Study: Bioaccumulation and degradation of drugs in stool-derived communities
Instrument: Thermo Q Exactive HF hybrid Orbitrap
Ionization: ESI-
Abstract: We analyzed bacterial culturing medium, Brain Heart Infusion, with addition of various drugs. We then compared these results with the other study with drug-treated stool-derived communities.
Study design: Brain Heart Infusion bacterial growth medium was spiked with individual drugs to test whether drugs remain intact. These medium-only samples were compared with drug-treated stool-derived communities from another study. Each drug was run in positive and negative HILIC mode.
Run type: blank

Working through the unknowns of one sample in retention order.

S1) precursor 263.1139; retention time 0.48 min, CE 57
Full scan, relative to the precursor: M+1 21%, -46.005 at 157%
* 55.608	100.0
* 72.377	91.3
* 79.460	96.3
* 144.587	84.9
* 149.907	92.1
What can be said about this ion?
Tentative composition C11H19O7-. This ion alone may not settle the call. Much of the strong signal is not assigned to this ion.

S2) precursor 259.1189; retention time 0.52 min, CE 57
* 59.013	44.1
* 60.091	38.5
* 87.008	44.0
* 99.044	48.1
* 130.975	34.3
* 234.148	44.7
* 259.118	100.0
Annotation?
Tentative composition C12H19O6-. The spectrum may be mixed.

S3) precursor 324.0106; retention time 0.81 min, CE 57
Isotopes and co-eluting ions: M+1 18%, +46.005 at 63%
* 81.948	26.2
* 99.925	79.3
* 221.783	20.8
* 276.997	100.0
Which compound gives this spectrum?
Reads as inorganic or metal-containing ion.

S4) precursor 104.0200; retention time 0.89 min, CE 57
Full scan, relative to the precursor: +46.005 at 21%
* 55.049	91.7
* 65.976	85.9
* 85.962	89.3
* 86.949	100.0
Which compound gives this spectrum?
Reads as inorganic or metal-containing ion.

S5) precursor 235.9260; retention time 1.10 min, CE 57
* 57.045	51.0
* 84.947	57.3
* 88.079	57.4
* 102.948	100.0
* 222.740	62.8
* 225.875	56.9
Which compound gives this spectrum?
Reads as inorganic or metal-containing ion.

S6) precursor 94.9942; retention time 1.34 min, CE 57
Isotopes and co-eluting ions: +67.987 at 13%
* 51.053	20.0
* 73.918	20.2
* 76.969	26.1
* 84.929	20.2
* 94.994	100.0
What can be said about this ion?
Reads as inorganic or metal-containing ion.

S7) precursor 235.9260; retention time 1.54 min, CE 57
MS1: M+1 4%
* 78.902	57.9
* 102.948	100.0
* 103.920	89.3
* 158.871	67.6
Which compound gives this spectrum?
Reads as inorganic or metal-containing ion.

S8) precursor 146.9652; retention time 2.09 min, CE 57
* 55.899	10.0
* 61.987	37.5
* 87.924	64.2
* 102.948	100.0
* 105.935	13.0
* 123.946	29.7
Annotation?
Reads as inorganic or metal-containing ion. The spectrum may be mixed.

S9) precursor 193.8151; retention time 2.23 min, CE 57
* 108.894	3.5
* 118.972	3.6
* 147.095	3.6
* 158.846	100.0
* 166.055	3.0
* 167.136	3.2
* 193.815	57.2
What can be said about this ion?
Reads as inorganic or metal-containing ion.

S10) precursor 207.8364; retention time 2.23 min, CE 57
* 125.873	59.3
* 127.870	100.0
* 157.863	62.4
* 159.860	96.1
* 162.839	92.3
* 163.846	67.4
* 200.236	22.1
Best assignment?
Reads as inorganic or metal-containing ion.

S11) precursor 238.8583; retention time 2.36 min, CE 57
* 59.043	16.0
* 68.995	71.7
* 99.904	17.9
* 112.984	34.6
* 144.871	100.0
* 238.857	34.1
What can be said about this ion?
Reads as inorganic or metal-containing ion.

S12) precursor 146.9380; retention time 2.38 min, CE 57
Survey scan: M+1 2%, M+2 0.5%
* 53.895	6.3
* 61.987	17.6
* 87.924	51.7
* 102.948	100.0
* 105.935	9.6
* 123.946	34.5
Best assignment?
Reads as inorganic or metal-containing ion.

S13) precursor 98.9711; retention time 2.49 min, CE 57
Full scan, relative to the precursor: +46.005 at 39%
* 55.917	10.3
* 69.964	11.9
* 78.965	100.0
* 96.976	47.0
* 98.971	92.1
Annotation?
Reads as inorganic or metal-containing ion.

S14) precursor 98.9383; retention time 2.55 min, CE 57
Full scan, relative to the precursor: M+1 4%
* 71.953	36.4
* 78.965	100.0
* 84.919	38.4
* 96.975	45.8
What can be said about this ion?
Reads as inorganic or metal-containing ion.

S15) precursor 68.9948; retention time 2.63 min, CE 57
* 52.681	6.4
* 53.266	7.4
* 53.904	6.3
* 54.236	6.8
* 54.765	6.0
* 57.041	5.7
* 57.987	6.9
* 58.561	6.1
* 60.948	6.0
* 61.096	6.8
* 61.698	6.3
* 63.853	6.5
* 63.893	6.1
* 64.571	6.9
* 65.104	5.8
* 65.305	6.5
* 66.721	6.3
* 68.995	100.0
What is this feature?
Reads as inorganic or metal-containing ion.

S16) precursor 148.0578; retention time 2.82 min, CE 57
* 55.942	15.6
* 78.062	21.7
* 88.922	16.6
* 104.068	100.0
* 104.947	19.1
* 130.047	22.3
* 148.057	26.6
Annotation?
Losses from the precursor: H2O to 130.047, CO2 to 104.068.

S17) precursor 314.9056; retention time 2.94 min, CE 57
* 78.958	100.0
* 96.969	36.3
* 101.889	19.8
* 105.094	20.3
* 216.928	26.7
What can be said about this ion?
Reads as inorganic or metal-containing ion.

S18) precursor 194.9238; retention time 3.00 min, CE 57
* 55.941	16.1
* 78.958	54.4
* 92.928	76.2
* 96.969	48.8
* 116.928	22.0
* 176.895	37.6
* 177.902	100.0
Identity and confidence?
Reads as inorganic or metal-containing ion. The spectrum may be mixed.

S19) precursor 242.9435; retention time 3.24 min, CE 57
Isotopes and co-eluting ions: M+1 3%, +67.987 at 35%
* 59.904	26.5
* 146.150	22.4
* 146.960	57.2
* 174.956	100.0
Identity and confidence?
Reads as inorganic or metal-containing ion.
